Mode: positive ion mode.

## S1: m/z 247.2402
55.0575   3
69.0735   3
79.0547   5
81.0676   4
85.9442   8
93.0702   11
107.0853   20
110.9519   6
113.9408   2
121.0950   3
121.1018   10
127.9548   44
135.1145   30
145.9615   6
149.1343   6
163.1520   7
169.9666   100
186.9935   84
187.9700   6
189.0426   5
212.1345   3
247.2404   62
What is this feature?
Ion formula probably C16H32Na+. This spectrum alone may not be enough to confirm it. Some main peaks are unassigned, so the spectrum may be mixed. Elutes at 10.9 min.

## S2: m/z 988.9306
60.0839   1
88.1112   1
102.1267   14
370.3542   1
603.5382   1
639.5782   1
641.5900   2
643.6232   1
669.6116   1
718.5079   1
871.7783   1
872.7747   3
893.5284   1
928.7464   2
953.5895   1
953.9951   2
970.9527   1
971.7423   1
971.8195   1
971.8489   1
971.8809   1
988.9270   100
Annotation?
Ion formula probably C63H122NO6+. Confidence 0.73. Elutes at 10.8 min.
Peak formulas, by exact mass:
988.9270 = precursor
643.6232 = C40H83O5+

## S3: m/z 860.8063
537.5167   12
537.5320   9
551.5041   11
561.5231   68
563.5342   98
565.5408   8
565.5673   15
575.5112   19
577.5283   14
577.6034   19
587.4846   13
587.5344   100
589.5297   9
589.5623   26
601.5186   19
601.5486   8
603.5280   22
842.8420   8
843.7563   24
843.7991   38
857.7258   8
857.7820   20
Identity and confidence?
Ion formula C55H106NO5+; adduct and structure open. A better scan would help confirm this. Elutes at 10.8 min.

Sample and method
Study organism: Homo sapiens
Sample metadata: neuropathy: Neuropathy; method: reversed-phase LC-MS QTOF positive mode; clinical group: Diabetic
Project: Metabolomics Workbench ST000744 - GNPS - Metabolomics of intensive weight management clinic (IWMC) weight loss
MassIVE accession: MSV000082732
